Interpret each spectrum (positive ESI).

dict(SpectrumId="S1", Pepmass=398.2316, Charge="1+", peak_list=[(398.2337,23,"C24H32NO4+ precursor"),(296.2939,22),(243.1714,23),(229.1945,30,"C17H25+"),(188.0549,100),(173.1321,28,"C13H17+"),(170.0443,28,"C7H8NO4+"),(152.0339,48,"C7H6NO3+"),(102.0547,29,"C4H8NO2+"),(84.0442,24,"C4H6NO+")])
Result: Ion C24H32NO4+, likely [M+H]+ of C24H31NO4; structure open. Class: Pyrrolines. (p = 0.93). RT = 385 s.
Possible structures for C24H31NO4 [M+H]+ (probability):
- Altercrasin E, CC=CC1C=C2C=CC3CC(C)CCC3C2(C)C(=O)C12C(=O)NC(C(C)O)C2=O, p=15%
- CC=CC=CC1C=CC2CC(C)C=CC2C1(C)C(O)=C1C(=O)NC(C(C)O)C1=O (in silico), p=10%
- none of these, p=75%

dict(SpectrumId="S2", Pepmass=355.2835, Charge="1+", peak_list=[(337.2730,57,"C21H37O3+"),(263.2365,85,"C18H31O+"),(245.2259,78,"C18H29+"),(200.1278,40),(123.1166,44,"C9H15+"),(121.1010,42,"C9H13+"),(109.1010,73,"C8H13+"),(95.0854,100,"C7H11+"),(81.0698,96,"C6H9+"),(67.0542,53,"C5H7+")])
Result: Ion C21H39O4+, likely [M+H]+ of C21H38O4; structure open. (p = 0.96). RT = 393 s

dict(SpectrumId="S3", Pepmass=431.3155, Charge="1+", peak_list=[(431.3145,71,"C27H43O4+ precursor"),(413.3038,83,"C27H41O3+"),(412.2848,24),(395.2936,34,"C27H39O2+"),(271.2050,50,"C19H27O+"),(253.1946,100,"C19H25+"),(214.1069,40),(119.0853,19,"C9H11+"),(113.0594,48,"C6H9O2+"),(85.0646,50,"C5H9O+")])
Result: Best ion formula, uncertain: C27H43O4+. Class: Steroids and steroid derivatives. May be an in-source fragment. (p = 0.81). RT = 365 s

dict(SpectrumId="S4", Pepmass=437.1951, Charge="1+", peak_list=[(437.1949,54,"C26H29O6+ precursor"),(365.1738,7,"C23H25O4+"),(275.0908,8,"C15H15O5+"),(163.1114,35,"C11H15O+"),(121.1010,6,"C9H13+"),(121.0646,19,"C8H9O+"),(107.0489,42,"C7H7O+"),(95.0490,6,"C6H7O+"),(93.0697,8,"C7H9+"),(69.0698,100,"C5H9+")])
Result: Best ion formula, uncertain: C26H29O6+. (p = 0.56). RT = 390 s

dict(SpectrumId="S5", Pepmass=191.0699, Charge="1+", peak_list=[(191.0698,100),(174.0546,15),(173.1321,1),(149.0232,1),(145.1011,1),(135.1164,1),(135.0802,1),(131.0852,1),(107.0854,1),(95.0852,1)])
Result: Best ion formula, uncertain: C11H11O3+. A better scan would help confirm this. RT = 384 s

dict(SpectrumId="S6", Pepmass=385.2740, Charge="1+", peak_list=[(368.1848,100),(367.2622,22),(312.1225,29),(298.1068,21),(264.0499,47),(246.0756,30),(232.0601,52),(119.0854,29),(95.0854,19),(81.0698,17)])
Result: Best ion formula, uncertain: C25H37O3+. Much of the strong signal is not assigned to this ion. RT = 369 s

dict(SpectrumId="S7", Pepmass=452.2758, Charge="1+", peak_list=[(452.2758,100,"C26H39NNaO4+ precursor"),(435.2683,2),(434.2652,11,"C26H37NNaO3+"),(380.2186,2,"C22H31NNaO3+"),(341.1738,3,"C21H25O4+"),(263.1825,2),(257.1869,5,"C16H26NaO+"),(236.0888,16,"C10H15NNaO4+"),(95.0489,2,"C6H7O+"),(69.0698,2,"C5H9+")])
Result: [M+Na]+ of C26H39NO4; probably Antibiotic PF 1052, CCC(C)C1C(=O)C(=C(O)C2C3C(C)CC(C)CC3C=CC2C2(C)OC2C)C(=O)N1C or a near isomer. (p = 0.83). RT = 383 s.
Possible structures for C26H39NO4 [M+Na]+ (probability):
- Antibiotic PF 1052, CCC(C)C1C(=O)C(=C(O)C2C3C(C)CC(C)CC3C=CC2C2(C)OC2C)C(=O)N1C, p=46%
- C=C(C(C)O)C1C=CC2CC(C)CC(C)C2C1C(O)=C1C(=O)C(C(C)CC)N(C)C1=O, p=5%
- Trichobotrysin A, CCC(C)C1C(=O)C(=C(O)C2C3C(C)CCCC3C=C(C)C2C2(C)OC2C)C(=O)N1C, p=3%
- Myceliothermophin F, CC=C(C)C1C(C)=CC2(C)CC(C)(O)CCC2C1C(=O)C1=CC(O)(CC(C)C)NC1=O, p=3%
- none of these, p=43%

dict(SpectrumId="S8", Pepmass=389.2318, Charge="1+", peak_list=[(329.2106,61,"C21H29O3+"),(147.1166,24,"C11H15+"),(145.1009,20,"C11H13+"),(139.0387,22,"C7H7O3+"),(109.1010,100,"C8H13+"),(107.0853,23,"C8H11+"),(95.0854,40,"C7H11+"),(95.0490,20,"C6H7O+"),(81.0697,35,"C6H9+"),(67.0542,24,"C5H7+")])
Result: Ion C23H33O5+, likely [M+H]+ of C23H32O5; structure open. Class: Prenol lipids. (p = 0.86). RT = 390 s.
Possible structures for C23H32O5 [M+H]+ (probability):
- Tricycloalternarene b, CC(=O)OCC(C)=CCCC(C)C1=CCC2(C)OC3=C(CC12)C(=O)C(O)CC3, p=11%
- CC(=O)OC(C)(C)C=CCC(C)C1=CCC2(C)OC3=C(CC12)C(=O)C(O)CC3 (in silico), p=4%
- CC(=O)OCC(C)=CCCC(C)C1=CCC2(C)OC3=C(CC12)C(=O)CCC3O (in silico), p=4%
- none of these, p=81%

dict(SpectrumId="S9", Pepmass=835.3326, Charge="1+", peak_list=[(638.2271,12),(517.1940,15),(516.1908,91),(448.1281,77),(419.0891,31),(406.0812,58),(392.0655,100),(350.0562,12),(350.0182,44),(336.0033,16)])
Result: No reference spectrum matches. Formula: undetermined. RT = 393 s

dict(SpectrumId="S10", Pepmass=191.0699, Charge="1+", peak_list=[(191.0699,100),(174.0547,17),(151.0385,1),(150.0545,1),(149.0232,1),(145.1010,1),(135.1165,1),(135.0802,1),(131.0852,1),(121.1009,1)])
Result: The ion is C11H11O3+. A better scan would help confirm this. RT = 363 s

dict(SpectrumId="S11", Pepmass=416.2419, Charge="1+", peak_list=[(398.2686,32),(272.2085,27),(271.2051,100,"C19H27O+"),(253.1946,52,"C19H25+"),(200.0914,32,"C9H14NO4+"),(159.1165,18,"C12H15+"),(157.1008,21,"C12H13+"),(119.0853,31,"C9H11+"),(69.0698,19,"C5H9+"),(58.0653,24,"C3H8N+")])
Result: Ion C24H34NO5+, likely [M+H]+ of C24H33NO5; structure open. (p = 0.90). RT = 368 s

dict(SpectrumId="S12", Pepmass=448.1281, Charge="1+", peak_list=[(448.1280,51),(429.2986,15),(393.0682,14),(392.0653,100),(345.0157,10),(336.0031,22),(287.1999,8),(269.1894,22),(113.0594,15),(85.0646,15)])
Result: Likely metal adduct ion. (p = 0.50). RT = 373 s

dict(SpectrumId="S13", Pepmass=293.2106, Charge="1+", peak_list=[(293.2106,32,"C18H29O3+ precursor"),(275.1999,41,"C18H27O2+"),(257.0803,100),(149.0958,35,"C10H13O+"),(121.1009,46,"C9H13+"),(107.0853,44,"C8H11+"),(95.0853,39,"C7H11+"),(93.0697,45,"C7H9+"),(81.0697,49,"C6H9+"),(67.0542,37,"C5H7+")])
Result: The ion is C18H29O3+. (p = 1.00). RT = 388 s

dict(SpectrumId="S14", Pepmass=201.1119, Charge="1+", peak_list=[(201.1101,60,"C10H17O4+ precursor"),(183.1024,59),(165.0907,100,"C10H13O2+"),(155.0960,25),(147.0801,29,"C10H11O+"),(137.0959,29,"C9H13O+"),(121.1010,30,"C9H13+"),(119.0853,30,"C9H11+"),(93.0697,36,"C7H9+"),(79.0541,35,"C6H7+")])
Result: Ion C10H17O4+, likely [M+H]+ of C10H16O4; structure open. (p = 0.89). RT = 370 s

dict(SpectrumId="S15", Pepmass=459.1767, Charge="1+", peak_list=[(459.1776,17,"C26H28NaO6+ precursor"),(297.0695,13),(296.0648,100,"C15H13NaO5+•"),(192.1098,2),(191.1063,32,"C12H15O2+"),(173.0958,8,"C12H13O+"),(135.0802,4,"C9H11O+"),(95.0853,2),(81.0697,2),(69.0699,4)])
Result: Ion C26H28NaO6+, likely [M+Na]+ of C26H28O6; structure open. (p = 0.82). RT = 393 s

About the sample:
Instrument: Q Exactive
Preparation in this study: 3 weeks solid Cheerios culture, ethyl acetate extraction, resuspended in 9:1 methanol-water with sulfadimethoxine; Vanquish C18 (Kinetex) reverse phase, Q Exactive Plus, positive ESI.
Run type: pooled QC
Method: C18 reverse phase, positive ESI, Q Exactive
Project: Chemical and Genetic Fungal Diversity
